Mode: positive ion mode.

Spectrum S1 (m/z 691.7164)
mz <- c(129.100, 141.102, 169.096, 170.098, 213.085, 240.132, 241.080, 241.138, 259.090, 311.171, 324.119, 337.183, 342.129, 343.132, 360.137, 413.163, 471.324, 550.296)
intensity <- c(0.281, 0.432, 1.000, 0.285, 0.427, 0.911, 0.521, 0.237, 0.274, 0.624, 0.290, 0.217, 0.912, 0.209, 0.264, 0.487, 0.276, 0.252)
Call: By mass alone: 141.102 C7H13N2O+. No formula scored well. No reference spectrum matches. Retention 2.4 min.

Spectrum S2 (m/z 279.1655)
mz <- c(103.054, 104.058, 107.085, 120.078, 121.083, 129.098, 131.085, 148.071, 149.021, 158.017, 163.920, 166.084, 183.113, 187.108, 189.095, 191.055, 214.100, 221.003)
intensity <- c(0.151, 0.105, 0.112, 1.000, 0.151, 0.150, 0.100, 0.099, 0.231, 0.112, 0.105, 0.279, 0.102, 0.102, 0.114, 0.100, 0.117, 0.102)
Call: No formula scored well. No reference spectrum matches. Retention 2.6 min.

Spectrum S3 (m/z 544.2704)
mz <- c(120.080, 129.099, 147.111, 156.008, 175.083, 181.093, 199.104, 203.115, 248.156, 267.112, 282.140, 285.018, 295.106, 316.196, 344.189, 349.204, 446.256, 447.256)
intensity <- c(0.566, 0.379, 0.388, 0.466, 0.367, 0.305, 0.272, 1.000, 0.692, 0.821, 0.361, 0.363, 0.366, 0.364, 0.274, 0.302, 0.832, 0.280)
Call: By mass alone: 120.080 C8H10N+. No formula scored well. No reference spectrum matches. Retention 2.7 min.

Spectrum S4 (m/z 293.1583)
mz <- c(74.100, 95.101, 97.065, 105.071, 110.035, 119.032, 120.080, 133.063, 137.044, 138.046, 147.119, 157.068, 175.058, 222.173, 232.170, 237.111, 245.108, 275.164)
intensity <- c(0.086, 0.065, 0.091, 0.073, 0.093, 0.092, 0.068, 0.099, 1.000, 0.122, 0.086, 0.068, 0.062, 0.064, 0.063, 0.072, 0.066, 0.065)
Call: By mass alone: 120.080 C8H10N+, 97.065 C6H9O+. Ranked ion formulas (unconfirmed): C14H21N4O3+ 0.43. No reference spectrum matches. Retention 2.9 min.

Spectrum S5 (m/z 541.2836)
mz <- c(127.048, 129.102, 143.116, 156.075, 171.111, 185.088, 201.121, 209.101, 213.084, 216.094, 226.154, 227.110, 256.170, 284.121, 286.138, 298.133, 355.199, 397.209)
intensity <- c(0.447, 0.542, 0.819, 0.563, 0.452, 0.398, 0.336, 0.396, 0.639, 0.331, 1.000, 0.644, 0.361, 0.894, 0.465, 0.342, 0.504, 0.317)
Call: By mass alone: 129.102 C6H13N2O+. No formula scored well. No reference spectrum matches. Retention 2.5 min.

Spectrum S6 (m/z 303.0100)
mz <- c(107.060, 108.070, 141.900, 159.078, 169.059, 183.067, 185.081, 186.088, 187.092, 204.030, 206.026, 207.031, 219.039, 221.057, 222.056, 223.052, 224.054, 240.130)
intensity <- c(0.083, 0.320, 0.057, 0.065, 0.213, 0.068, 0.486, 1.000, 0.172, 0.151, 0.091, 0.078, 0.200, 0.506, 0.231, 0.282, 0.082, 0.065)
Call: Precursor loses SO3 to 223.052. No formula scored well. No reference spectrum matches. Retention 0.8 min.

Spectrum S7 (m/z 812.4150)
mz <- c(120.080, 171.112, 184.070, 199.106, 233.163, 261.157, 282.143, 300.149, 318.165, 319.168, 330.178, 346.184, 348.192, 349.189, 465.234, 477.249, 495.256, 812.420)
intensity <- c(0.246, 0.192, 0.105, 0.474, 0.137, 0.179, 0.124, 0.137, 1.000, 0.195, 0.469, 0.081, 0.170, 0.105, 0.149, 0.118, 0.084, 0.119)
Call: Ion formula probably C40H58N7O11+. Estimated probability 0.69. Retention 2.9 min.
Chance of each structure for C40H57N7O11 [M+H]+: CC(C)CC(NC(=O)C(N)Cc1ccccc1)C(=O)NC(CO)C(=O)NC(Cc1ccccc1)C(=O)N1CCCC1C(=O)NC(C(=O)NC(C(=O)O)C(C)O)C(C)O (in silico), p=0.13; other, p=0.87
Fragment ions: 812.420 = C40H58N7O11+ (precursor); 349.189 = C22H25N2O2+; 233.163 = C14H21N2O+; 199.106 = C9H15N2O3+; 171.112 = C8H15N2O2+; 120.080 = C8H10N+

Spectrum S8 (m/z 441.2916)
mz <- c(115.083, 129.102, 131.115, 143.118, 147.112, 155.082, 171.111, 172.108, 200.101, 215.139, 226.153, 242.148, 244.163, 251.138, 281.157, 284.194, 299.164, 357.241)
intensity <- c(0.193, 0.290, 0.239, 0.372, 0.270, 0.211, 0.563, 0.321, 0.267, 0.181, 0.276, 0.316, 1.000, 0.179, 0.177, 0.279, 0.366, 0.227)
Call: By mass alone: 143.118 C7H15N2O+, 129.102 C6H13N2O+. No formula scored well. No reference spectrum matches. Retention 2.7 min.

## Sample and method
Sample origin: Homo sapiens
Instrument: maXis
Preparation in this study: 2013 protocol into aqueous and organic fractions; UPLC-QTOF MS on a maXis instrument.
Method: organic extract, maXis
Material: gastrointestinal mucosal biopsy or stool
Project: Human dataset
